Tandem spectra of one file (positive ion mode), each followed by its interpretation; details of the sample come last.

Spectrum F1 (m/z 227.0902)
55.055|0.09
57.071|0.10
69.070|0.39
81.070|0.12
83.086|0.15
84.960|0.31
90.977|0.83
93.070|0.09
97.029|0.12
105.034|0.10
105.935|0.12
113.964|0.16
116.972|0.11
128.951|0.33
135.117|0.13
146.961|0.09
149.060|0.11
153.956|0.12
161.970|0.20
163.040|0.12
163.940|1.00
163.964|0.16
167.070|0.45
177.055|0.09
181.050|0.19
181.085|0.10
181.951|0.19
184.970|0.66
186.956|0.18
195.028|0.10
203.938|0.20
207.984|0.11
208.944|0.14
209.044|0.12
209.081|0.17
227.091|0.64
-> Ion formula probably C11H15O5+. A better scan would help confirm this. Some main peaks are unassigned, so the spectrum may be mixed. Elutes at 1.4 min.

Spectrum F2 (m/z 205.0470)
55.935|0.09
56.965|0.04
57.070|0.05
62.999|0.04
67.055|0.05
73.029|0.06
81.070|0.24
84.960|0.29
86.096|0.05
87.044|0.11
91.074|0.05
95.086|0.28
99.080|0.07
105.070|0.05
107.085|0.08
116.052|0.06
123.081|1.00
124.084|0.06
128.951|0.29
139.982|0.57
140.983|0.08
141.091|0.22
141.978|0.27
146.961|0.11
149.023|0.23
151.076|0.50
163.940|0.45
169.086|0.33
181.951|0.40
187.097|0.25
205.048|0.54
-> Fragments with one fitting formula: 87.044 C4H7O2+, 81.070 C6H9+, 73.029 C3H5O2+, 67.055 C5H7+. Elutes at 1.4 min.

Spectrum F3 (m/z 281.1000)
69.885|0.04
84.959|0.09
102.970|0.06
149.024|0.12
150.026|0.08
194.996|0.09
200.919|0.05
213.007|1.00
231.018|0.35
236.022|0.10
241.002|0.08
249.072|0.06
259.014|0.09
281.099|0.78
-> Ion formula probably C12H18NaO6+. Another ion of the same compound would help confirm this. Some main peaks are unassigned, so the spectrum may be mixed. Elutes at 1.3 min.

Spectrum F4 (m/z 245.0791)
81.070|0.04
90.948|0.03
107.049|0.07 C7H7O+
121.028|0.05 C7H5O2+
121.065|0.04
133.026|1.00 C6H6NaO2+
134.034|0.47
137.125|0.04
181.085|0.05 C10H13O3+ loss of C2HNaO
204.932|0.05
220.907|0.04
225.072|0.04
245.078|0.24 C12H14NaO4+ (precursor)
-> Ion formula probably C12H14NaO4+. Elutes at 1.3 min.

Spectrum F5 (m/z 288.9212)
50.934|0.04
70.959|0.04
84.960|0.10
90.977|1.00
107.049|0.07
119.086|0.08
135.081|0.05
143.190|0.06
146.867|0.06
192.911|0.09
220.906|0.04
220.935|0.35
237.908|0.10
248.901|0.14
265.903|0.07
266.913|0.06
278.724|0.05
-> Reads as inorganic or metal-containing ion. Elutes at 1.4 min.

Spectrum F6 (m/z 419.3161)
56.050|0.03
57.070|0.46 C4H9+
71.086|0.95 C5H11+
83.092|0.04
85.101|0.73 C6H13+
90.977|0.10
112.005|0.04
149.023|1.00 C8H5O3+
150.026|0.08
314.175|0.05
372.367|0.06
-> Likely formula C26H42O4 ([M+H]+, ion C26H43O4+). Class: Benzene and substituted derivatives. Elutes at 1.5 min.
Chance of each structure for C26H42O4 [M+H]+: Diisononyl phthalate, CC(C)CCCCCCOC(=O)c1ccccc1C(=O)OCCCCCCC(C)C 30% | Bis(3,5,5-trimethylhexyl) phthalate, CC(CCOC(=O)c1ccccc1C(=O)OCCC(C)CC(C)(C)C)CC(C)(C)C 5% | bis(2,4-dimethylheptyl) benzene-1,2-dicarboxylate, CCCC(C)CC(C)COC(=O)c1ccccc1C(=O)OCC(C)CC(C)CCC 3% | other 62%

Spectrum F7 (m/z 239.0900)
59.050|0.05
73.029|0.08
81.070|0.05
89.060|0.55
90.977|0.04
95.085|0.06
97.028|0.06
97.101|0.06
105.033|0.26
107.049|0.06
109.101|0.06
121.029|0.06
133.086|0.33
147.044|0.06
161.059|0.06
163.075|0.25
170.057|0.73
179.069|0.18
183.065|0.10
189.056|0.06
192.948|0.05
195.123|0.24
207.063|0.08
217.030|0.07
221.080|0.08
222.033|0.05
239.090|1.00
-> Neutral losses: H2O to 221.080, CH4O to 207.063, C2H4O2 to 179.069. Ranked ion formulas (unconfirmed): C12H15O5+ (86% of fragment height). The first would be C12H14O5 as [M+H]+. Under C12H15O5+: fragment formulas: 221.080 C12H13O4+, 189.056 C11H9O3+, 183.065 C9H11O4+, 179.069 C10H11O3+, 163.075 C10H11O2+, 161.059 C10H9O2+, 147.044 C9H7O2+, 121.029 C7H5O2+, 109.101 C8H13+, 107.049 C7H7O+, 105.033 C7H5O+, 97.028 C5H5O2+, 95.085 C7H11+, 89.060 C4H9O2+, 81.070 C6H9+, 73.029 C3H5O2+, 59.050 C3H7O+. Elutes at 1.3 min.

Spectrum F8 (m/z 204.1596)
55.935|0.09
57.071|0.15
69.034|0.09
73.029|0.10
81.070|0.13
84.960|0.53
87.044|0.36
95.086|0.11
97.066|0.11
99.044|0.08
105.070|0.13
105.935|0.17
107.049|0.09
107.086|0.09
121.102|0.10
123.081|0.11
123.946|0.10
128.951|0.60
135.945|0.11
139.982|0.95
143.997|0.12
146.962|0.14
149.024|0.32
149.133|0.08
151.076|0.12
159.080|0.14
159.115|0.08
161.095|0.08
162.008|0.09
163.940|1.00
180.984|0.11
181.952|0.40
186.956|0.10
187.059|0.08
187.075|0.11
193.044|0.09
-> Likely formula C10H18O3 ([M+NH4]+, ion C10H22NO3+). Some main peaks are unassigned, so the spectrum may be mixed. Elutes at 1.4 min.

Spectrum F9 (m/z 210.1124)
56.965|0.20
59.050|0.04 C3H7O+
69.070|0.04 C5H9+
81.070|0.05 C6H9+
84.960|0.22
87.044|0.05 C4H7O2+
95.049|0.05 C6H7O+
95.085|0.03 C7H11+
96.044|0.38 C5H6NO+
97.991|0.14
99.044|0.04 C5H7O2+
105.034|0.48 C7H5O+
105.070|0.04 C8H9+
110.060|0.04 C6H8NO+
116.002|0.05
121.065|0.03 C8H9O+ loss of C3H7NO2
123.044|0.05 C7H7O2+ loss of C4H9NO
123.081|0.04 C8H11O+ loss of C3H5NO2
137.060|0.04 C8H9O2+ loss of C3H7NO
142.061|0.03
149.060|0.37 C9H9O2+ loss of C2H7NO
150.066|0.11
151.039|0.06 C8H7O3+ loss of C3H9N
151.076|0.04 C9H11O2+ loss of C2H5NO
152.006|0.04
163.987|0.04
165.055|0.10 C9H9O3+ loss of C2H7N
165.091|0.03 C10H13O2+ loss of CH3NO
167.071|0.12 C9H11O3+ loss of C2H5N
168.077|0.10
177.055|0.05
181.050|0.03
186.965|0.17
193.049|0.04
193.085|0.04 C11H13O3+ loss of NH3
210.112|1.00 C11H16NO3+ (precursor)
-> Likely formula C11H15NO3 ([M+H]+, ion C11H16NO3+). Elutes at 1.4 min.

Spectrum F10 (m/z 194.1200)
56.965|0.07
58.066|0.18 C3H8N+
59.050|0.18 C3H7O+
81.070|0.06 C6H9+
84.960|0.06
89.060|0.90
91.054|0.04 C7H7+
93.070|0.05 C7H9+
95.049|0.05 C6H7O+ loss of C5H9NO
95.086|0.13 C7H11+ loss of C4H5NO2
107.049|0.07 C7H7O+ loss of C4H9NO
107.085|0.06 C8H11+ loss of C3H5NO2
121.065|0.06 C8H9O+ loss of C3H7NO
121.101|0.11 C9H13+ loss of C2H3NO2
133.065|0.05 C9H9O+ loss of C2H7NO
133.086|0.18
133.101|0.05 C10H13+ loss of CH3NO2
135.044|0.46 C8H7O2+ loss of C3H9N
137.060|0.05 C8H9O2+ loss of C3H7N
138.026|0.18
138.066|0.07
141.970|0.14
142.978|0.05
147.081|0.04 C10H11O+ loss of CH5NO
149.012|0.07
149.060|0.22 C9H9O2+ loss of C2H7N
149.096|0.05 C10H13O+ loss of CH3NO
163.039|0.05
163.076|0.13 C10H11O2+ loss of CH5N
167.070|0.14
170.973|0.34
177.006|0.04
177.055|0.17
177.091|0.07 C11H13O2+ loss of NH3
177.164|0.07
194.117|1.00 C11H16NO2+ (precursor)
-> Likely formula C11H15NO2 ([M+H]+, ion C11H16NO2+). Elutes at 1.4 min.
Chance of each structure for C11H15NO2 [M+H]+: 4-[2-(methylamino)propyl]benzoic acid, CNC(C)Cc1ccc(C(=O)O)cc1 11% | other 89%

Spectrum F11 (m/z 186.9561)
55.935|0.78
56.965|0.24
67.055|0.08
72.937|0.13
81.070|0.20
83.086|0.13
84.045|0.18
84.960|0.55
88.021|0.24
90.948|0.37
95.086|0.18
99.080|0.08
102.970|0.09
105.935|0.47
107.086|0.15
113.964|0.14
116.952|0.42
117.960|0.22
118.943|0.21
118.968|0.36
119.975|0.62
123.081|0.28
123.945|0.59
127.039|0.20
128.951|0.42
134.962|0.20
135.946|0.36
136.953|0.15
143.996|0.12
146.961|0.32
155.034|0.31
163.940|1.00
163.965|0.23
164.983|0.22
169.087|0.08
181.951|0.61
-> Reads as inorganic or metal-containing ion. Elutes at 1.3 min.

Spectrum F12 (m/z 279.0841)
57.070|0.23 C4H9+
71.086|0.02
79.055|0.04
84.960|0.02
107.871|0.02
121.029|0.18 C7H5O2+
149.023|1.00 C8H5O3+
150.027|0.11
167.034|0.09 C8H7O4+
200.918|0.05
213.923|0.03
219.063|0.02
228.915|0.03
255.967|0.03
256.909|0.09
279.085|0.14 C12H16NaO6+ (precursor)
-> Ion formula probably C12H16NaO6+. Another ion of the same compound would help confirm this. Elutes at 1.3 min.

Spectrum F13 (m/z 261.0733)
79.887|0.06
84.960|0.11
90.977|0.20
121.029|0.17 C7H5O2+
142.121|0.05
192.039|1.00 C8H9NaO4+•
193.044|0.06
215.060|0.06
236.986|0.06
237.908|0.12
261.073|0.30 C12H14NaO5+ (precursor)
-> Likely formula C12H14O5 ([M+Na]+, ion C12H14NaO5+). Elutes at 1.4 min.
Chance of each structure for C12H14O5 [M+Na]+: (4-hydroxy-3,5-dimethoxyphenyl) 2-methylprop-2-enoate, C=C(C)C(=O)Oc1cc(OC)c(O)c(OC)c1 7% | (4-hydroxy-2,6-dimethoxyphenyl) 2-methylprop-2-enoate, C=C(C)C(=O)Oc1c(OC)cc(O)cc1OC 5% | other 88%

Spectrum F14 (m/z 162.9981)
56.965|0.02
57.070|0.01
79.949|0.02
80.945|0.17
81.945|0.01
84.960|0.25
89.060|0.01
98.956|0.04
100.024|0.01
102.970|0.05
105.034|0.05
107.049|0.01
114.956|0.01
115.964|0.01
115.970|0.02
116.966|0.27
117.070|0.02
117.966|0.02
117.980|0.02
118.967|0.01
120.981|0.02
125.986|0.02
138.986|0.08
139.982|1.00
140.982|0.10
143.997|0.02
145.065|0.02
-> Reads as inorganic or metal-containing ion. Elutes at 1.4 min.

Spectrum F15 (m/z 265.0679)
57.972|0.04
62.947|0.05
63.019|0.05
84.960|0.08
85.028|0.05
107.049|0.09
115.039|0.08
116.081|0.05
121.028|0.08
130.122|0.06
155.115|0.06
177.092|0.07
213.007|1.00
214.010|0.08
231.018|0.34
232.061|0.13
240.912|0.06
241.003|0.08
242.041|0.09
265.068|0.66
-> Fragments with one fitting formula: 116.081 C4H10N3O+, 115.039 C5H7O3+. Elutes at 1.3 min.

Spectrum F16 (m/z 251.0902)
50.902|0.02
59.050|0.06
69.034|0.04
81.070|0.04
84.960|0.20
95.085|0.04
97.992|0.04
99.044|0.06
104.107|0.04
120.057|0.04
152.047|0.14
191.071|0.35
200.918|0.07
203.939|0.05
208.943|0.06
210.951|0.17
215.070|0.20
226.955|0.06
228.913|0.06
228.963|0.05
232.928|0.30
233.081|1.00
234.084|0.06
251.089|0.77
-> Neutral losses: H2O to 233.081, 2 H2O to 215.070, C2H4O2 to 191.071. Fragments with one fitting formula: 59.050 C3H7O+. Elutes at 1.4 min.

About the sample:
Instrument: Q Exactive
Preparation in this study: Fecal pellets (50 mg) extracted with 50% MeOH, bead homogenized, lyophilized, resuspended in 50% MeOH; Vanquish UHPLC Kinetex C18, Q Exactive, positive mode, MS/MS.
This injection: material: bedding; run type: medium control
Data set: ONR RatStudy
Tags: Sleep Deprivation
